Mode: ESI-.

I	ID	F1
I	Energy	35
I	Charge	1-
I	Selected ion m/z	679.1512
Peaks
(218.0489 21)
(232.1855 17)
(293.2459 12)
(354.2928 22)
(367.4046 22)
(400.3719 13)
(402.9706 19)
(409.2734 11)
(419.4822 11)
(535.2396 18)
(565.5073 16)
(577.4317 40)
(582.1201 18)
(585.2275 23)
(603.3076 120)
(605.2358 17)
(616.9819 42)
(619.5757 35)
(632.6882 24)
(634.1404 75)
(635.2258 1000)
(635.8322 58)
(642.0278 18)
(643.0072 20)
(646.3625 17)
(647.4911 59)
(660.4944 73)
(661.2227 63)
Tentative composition C30H31O18-. Much of the strong signal is not assigned to this ion. Retention 66.0 min.

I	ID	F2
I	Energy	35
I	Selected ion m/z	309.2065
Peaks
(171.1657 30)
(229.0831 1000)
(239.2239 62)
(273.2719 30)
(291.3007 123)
Tentative composition C18H29O4-. Much of the strong signal is not assigned to this ion. The spectrum may be mixed. Retention 66.0 min.

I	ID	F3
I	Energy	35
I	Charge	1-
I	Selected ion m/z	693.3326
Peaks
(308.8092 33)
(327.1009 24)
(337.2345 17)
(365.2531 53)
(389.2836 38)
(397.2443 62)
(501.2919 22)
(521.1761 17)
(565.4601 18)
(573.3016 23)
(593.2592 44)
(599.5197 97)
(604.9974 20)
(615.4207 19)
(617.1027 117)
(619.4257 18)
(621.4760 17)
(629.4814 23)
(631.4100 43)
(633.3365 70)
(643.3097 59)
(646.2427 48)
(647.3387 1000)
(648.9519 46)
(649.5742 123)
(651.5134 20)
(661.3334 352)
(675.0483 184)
Tentative composition C32H53O16-. Much of the strong signal is not assigned to this ion. Retention 64.8 min.

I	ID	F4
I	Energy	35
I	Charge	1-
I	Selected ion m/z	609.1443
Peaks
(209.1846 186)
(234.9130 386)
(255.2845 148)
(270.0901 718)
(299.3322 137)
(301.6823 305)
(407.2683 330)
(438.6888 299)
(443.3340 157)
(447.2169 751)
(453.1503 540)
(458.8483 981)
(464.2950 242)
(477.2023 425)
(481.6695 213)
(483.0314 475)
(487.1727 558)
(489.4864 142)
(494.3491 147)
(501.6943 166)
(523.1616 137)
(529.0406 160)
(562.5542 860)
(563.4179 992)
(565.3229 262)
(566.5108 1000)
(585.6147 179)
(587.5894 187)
Ion formula C27H29O16-; adduct and structure open. A better scan would help confirm this. Much of the strong signal is not assigned to this ion. Retention 65.8 min.

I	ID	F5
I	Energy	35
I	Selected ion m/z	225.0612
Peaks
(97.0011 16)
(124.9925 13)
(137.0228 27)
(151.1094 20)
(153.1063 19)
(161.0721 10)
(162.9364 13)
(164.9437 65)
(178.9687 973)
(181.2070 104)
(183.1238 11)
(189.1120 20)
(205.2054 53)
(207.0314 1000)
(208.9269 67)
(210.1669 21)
Ion formula C7H13O8-; adduct and structure open. A better scan would help confirm this. Much of the strong signal is not assigned to this ion. Retention 65.8 min.

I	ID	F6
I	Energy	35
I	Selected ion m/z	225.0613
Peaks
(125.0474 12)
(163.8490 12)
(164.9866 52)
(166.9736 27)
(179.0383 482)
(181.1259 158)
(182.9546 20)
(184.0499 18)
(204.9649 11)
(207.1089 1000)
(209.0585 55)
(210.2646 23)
Ion formula C7H13O8-; adduct and structure open. A better scan would help confirm this. Much of the strong signal is not assigned to this ion. Retention 65.7 min.

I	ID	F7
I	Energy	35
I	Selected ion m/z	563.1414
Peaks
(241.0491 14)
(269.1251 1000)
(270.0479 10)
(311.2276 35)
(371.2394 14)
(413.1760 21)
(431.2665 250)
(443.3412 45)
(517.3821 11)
Tentative composition C26H27O14-. This ion alone may not settle the call. The spectrum may be mixed. Retention 65.6 min.

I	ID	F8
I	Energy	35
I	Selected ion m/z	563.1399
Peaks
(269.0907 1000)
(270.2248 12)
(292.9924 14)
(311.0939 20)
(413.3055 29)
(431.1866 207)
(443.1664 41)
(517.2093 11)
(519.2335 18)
Tentative composition C26H27O14-. This ion alone may not settle the call. Much of the strong signal is not assigned to this ion. The spectrum may be mixed. Retention 65.6 min.

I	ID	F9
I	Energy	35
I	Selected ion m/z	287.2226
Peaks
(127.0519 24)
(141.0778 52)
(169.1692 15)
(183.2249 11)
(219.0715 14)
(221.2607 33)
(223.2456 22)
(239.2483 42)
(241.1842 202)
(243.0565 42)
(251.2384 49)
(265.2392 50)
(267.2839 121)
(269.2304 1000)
Tentative composition C16H31O4-. Much of the strong signal is not assigned to this ion. Retention 64.7 min.

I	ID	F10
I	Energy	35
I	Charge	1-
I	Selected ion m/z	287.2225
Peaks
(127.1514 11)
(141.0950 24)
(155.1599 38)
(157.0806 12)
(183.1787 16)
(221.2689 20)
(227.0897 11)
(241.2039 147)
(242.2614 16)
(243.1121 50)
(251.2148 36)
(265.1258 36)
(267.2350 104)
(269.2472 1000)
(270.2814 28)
Tentative composition C16H31O4-. Much of the strong signal is not assigned to this ion. Retention 64.8 min.

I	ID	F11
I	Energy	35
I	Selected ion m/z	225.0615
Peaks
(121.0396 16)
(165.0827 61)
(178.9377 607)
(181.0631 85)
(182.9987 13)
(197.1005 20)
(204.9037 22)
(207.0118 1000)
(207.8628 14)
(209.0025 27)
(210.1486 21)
Ion formula C7H13O8-; adduct and structure open. A better scan would help confirm this. Much of the strong signal is not assigned to this ion. Retention 66.5 min.

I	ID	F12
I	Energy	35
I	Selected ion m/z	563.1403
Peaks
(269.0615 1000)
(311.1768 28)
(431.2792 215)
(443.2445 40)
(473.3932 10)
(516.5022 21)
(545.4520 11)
Tentative composition C26H27O14-. The spectrum may be mixed. Retention 66.5 min.
Chance of each structure for C26H28O14 [M-H]-: Schaftoside, O=c1cc(-c2ccc(O)cc2)oc2c(C3OCC(O)C(O)C3O)c(O)c(C3OC(CO)C(O)C(O)C3O)c(O)c12 (26%) | something else (74%)

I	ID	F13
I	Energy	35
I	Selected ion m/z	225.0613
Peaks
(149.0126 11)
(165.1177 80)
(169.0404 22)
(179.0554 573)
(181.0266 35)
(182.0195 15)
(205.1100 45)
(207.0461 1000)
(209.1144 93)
Ion formula C7H13O8-; adduct and structure open. Much of the strong signal is not assigned to this ion. Retention 66.6 min.

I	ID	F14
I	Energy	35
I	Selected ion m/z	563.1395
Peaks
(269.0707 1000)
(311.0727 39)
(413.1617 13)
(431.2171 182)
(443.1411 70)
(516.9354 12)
Tentative composition C26H27O14-. This ion alone may not settle the call. Much of the strong signal is not assigned to this ion. The spectrum may be mixed. Retention 66.6 min.

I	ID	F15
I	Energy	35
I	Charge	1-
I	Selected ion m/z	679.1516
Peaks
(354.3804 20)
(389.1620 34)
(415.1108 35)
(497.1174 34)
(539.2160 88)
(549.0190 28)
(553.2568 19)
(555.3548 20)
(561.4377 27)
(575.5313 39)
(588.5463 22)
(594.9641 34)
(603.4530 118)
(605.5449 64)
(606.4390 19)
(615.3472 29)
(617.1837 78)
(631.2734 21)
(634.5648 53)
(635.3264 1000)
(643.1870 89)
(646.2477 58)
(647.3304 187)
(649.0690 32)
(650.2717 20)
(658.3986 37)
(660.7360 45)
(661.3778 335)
Tentative composition C30H31O18-. Much of the strong signal is not assigned to this ion. Retention 64.9 min.

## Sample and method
Listed for the study as a whole: Petroselinum crispum, blank sample
Mass spectrometer: LTQ-FT (Thermo Fisher Scientific)
Sample: cultivar: Paramount; organism: Petroselinum crispum; tissue: shoot; treatment: cultivation shelf grown, 15N labeled
Study: LC-MS analysis of parsley
Repository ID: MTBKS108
